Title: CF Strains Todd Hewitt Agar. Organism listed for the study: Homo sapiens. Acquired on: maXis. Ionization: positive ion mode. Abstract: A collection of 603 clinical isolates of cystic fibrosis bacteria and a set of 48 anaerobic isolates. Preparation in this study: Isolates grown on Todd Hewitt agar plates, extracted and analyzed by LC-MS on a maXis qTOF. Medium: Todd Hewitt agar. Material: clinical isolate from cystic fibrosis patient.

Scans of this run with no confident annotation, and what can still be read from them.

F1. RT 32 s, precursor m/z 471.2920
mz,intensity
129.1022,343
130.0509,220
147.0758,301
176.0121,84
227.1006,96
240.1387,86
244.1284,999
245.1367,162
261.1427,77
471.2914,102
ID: Likely formula C21H38N6O6 ([M+H]+, ion C21H39N6O6+). This scan alone may not settle the call.
Ranked candidates for C21H38N6O6 [M+H]+: CC(C)C(NC(=O)C(N)CCCCN)C(=O)N1CCCC1C(=O)NC(CCC(N)=O)C(=O)O (in silico) 0.14 | not listed 0.86
Assigned peaks: 471.2914 precursor | 261.1427 C11H21N2O5+ | 244.1284 C10H18N3O4+ | 240.1387 C16H18NO+ | 147.0758 C5H11N2O3+ | 129.1022 C6H13N2O+

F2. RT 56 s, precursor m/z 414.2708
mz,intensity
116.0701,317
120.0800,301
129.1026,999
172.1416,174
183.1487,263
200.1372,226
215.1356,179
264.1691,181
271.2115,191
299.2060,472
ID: Fragments with one fitting formula: 129.1026 C6H13N2O+, 116.0701 C5H10NO2+. No formula scored well. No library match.

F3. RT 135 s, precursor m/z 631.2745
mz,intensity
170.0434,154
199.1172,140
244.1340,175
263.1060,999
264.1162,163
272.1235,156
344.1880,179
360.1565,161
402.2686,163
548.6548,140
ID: Ion formula probably C26H43N6O10S+. This scan alone may not settle the call.
Ranked candidates for C26H42N6O10S [M+H]+: CS(=O)CCC(NC(=O)C1CCCN1C(=O)C(CCC(=O)O)NC(=O)C(CCCCN)NC(=O)C1CCC(=O)N1)C(=O)O (in silico) 0.12 | not listed 0.88
Assigned peaks: 272.1235 C11H18N3O5+ | 199.1172 C8H15N4O2+ | 170.0434 C7H8NO4+
